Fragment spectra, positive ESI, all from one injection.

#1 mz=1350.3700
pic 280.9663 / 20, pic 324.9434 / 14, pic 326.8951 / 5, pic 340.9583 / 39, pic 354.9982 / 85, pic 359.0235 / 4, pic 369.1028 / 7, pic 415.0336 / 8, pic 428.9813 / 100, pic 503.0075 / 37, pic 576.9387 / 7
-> Likely siloxane background ion. A better scan would help confirm this. Retention 1582 s.

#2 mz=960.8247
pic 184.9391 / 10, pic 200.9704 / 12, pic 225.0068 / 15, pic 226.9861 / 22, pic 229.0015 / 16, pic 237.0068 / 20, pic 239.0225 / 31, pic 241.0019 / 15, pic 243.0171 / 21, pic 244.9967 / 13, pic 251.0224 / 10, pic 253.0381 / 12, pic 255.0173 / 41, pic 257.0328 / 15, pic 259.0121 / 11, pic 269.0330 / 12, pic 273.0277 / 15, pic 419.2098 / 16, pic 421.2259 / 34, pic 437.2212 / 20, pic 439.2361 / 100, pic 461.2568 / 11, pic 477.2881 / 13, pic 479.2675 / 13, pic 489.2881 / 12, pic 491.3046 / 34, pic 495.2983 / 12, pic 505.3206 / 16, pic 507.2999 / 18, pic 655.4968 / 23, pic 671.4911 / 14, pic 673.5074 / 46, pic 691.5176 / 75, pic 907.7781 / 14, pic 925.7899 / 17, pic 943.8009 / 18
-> Mass differences fit NH3 to 943.8009, H2O + NH3 to 925.7899. Retention 1683 s.

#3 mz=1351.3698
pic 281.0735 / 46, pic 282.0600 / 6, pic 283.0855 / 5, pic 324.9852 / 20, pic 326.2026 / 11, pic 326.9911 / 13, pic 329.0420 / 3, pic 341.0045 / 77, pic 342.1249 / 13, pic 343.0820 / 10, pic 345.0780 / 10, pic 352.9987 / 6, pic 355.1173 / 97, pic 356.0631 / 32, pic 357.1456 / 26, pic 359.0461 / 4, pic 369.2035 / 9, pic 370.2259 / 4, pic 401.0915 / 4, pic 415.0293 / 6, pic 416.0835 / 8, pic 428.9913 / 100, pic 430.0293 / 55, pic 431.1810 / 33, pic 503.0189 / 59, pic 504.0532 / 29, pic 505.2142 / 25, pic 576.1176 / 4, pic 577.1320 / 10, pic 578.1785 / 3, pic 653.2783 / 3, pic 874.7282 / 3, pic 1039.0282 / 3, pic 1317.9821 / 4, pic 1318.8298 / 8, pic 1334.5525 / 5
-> Likely siloxane background ion. A better scan would help confirm this. Retention 1581 s.

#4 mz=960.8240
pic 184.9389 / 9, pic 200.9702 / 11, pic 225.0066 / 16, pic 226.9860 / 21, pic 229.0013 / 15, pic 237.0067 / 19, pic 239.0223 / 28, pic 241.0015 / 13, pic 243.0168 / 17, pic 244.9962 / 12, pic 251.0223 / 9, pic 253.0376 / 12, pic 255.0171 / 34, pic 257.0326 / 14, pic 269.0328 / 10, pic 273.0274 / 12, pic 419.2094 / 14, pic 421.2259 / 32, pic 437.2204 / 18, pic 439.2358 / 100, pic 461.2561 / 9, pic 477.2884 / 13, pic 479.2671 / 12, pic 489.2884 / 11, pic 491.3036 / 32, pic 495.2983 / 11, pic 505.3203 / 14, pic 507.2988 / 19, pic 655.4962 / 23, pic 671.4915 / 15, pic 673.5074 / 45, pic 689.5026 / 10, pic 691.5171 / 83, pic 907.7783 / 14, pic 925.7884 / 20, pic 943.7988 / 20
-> Mass differences fit NH3 to 943.7988, H2O + NH3 to 925.7884. Retention 1656 s.

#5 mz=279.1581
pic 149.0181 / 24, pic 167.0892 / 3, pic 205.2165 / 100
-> Composition C16H23O4+; not identified further. A better scan would help confirm this. Much of the strong signal is not assigned to this ion. Retention 1671 s.

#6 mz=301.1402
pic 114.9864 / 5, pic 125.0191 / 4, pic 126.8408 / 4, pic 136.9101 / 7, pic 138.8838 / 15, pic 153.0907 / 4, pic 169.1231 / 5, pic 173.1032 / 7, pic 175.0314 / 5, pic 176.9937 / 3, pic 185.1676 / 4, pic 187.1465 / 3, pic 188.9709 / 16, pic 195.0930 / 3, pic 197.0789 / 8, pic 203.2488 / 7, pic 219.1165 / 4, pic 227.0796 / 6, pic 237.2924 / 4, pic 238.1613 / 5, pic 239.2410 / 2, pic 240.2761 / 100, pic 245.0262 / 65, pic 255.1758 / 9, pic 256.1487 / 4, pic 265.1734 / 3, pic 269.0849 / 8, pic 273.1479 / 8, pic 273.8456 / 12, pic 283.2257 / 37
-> Best ion formula, uncertain: C16H22NaO4+. A better scan would help confirm this. Much of the strong signal is not assigned to this ion. Retention 1586 s.

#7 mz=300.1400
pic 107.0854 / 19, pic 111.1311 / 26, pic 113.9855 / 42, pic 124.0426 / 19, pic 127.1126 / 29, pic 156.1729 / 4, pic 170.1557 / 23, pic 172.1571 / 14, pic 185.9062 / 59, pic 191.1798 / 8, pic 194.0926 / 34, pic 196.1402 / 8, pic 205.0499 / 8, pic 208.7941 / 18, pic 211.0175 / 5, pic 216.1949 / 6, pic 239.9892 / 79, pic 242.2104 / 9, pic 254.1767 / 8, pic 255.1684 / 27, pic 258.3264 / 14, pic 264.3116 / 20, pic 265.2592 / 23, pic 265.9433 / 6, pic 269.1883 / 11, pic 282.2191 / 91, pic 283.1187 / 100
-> Fragments with one fitting formula: 127.1126 C8H15O+, 107.0854 C8H11+. Retention 1686 s.

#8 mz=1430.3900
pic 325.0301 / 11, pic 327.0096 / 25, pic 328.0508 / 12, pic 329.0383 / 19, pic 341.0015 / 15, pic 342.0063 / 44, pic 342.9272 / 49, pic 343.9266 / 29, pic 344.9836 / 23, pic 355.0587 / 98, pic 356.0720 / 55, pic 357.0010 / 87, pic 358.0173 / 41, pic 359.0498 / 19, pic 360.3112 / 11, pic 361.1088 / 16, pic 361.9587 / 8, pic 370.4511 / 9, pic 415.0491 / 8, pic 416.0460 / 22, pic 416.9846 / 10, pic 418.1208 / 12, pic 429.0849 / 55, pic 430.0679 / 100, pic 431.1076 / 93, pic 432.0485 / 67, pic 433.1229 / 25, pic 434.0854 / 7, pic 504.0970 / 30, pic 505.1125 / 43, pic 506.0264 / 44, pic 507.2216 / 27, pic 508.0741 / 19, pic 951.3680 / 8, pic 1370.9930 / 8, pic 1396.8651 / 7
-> Likely siloxane background ion. A better scan would help confirm this. Retention 1598 s.

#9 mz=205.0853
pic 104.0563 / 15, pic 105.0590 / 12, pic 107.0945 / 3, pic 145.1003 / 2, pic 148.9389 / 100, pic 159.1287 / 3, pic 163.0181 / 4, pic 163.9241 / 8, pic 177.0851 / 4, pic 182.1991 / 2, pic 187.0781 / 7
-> Composition C12H13O3+; not identified further. A better scan would help confirm this. Much of the strong signal is not assigned to this ion. Retention 1675 s.

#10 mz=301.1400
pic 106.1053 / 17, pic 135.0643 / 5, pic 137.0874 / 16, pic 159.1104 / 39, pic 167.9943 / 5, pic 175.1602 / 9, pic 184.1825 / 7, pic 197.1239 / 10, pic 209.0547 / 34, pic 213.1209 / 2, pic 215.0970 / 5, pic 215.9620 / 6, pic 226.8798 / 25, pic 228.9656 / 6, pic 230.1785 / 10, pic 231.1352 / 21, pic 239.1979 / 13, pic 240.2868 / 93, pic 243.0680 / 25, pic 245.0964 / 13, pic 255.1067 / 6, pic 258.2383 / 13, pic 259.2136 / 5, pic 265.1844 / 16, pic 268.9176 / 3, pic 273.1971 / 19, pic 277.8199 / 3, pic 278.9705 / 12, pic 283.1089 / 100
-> Composition C16H22NaO4+; not identified further. This ion alone may not settle the call. Much of the strong signal is not assigned to this ion. Retention 1641 s.

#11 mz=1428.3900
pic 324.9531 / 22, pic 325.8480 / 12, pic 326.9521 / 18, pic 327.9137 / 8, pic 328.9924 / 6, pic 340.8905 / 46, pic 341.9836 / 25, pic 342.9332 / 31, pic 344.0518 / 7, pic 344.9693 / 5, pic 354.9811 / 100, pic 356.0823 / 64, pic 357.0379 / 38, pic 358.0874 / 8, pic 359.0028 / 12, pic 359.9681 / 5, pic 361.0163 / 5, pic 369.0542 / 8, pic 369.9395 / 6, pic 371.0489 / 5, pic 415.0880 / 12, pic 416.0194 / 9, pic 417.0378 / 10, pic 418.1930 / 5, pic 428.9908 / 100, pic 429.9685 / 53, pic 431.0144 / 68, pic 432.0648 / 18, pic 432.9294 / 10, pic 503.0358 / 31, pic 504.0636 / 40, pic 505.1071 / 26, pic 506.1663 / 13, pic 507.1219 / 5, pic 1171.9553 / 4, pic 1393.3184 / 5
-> Likely siloxane background ion. A better scan would help confirm this. Retention 1596 s.

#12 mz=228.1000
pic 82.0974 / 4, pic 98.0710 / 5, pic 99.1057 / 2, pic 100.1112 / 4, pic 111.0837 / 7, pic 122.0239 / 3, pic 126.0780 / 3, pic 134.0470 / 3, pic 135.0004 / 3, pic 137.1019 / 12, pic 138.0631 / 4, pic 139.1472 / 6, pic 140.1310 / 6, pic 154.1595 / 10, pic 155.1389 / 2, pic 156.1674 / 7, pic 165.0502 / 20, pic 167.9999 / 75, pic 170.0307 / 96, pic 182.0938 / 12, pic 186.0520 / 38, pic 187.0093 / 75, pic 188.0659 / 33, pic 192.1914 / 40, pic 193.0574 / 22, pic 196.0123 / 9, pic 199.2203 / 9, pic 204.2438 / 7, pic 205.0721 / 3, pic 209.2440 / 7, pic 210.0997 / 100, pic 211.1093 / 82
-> Mass differences fit CH2O2 to 182.0938. Retention 1658 s.

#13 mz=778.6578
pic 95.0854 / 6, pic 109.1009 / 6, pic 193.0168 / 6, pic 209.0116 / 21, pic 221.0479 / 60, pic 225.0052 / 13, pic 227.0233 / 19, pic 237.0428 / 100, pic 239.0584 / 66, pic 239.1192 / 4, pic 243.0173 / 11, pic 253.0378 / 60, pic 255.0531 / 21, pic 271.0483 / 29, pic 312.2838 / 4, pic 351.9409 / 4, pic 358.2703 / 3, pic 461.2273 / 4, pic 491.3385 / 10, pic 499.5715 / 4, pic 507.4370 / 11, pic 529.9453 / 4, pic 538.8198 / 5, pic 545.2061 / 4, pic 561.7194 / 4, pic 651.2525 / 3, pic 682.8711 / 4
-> Fragments with one fitting formula: 109.1009 C8H13+, 95.0854 C7H11+. Retention 1577 s.

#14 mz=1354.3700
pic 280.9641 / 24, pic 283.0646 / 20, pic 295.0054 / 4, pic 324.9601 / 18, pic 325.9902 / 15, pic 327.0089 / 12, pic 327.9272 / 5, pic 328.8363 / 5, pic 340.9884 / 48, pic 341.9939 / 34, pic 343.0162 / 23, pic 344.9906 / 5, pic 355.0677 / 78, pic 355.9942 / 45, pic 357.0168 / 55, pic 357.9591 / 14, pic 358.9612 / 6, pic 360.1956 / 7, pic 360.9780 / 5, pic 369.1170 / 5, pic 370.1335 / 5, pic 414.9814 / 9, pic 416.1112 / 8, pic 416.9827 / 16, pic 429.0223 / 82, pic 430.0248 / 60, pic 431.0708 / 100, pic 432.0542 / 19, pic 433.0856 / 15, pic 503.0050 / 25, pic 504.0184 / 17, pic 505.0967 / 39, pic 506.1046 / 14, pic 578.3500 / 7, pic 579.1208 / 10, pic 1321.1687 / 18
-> Likely siloxane background ion. A better scan would help confirm this. Retention 1582 s.

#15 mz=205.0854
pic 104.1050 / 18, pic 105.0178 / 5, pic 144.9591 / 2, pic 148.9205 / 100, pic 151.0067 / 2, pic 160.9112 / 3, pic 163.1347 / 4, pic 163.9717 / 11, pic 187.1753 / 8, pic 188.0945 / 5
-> Best ion formula, uncertain: C12H13O3+. A better scan would help confirm this. Much of the strong signal is not assigned to this ion. Retention 1629 s.

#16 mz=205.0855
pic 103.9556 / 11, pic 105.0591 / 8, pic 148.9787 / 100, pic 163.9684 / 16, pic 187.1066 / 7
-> Best ion formula, uncertain: C12H13O3+. A better scan would help confirm this. Much of the strong signal is not assigned to this ion. Retention 1602 s.

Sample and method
MS platform: LTQ Velos ETD
Sample: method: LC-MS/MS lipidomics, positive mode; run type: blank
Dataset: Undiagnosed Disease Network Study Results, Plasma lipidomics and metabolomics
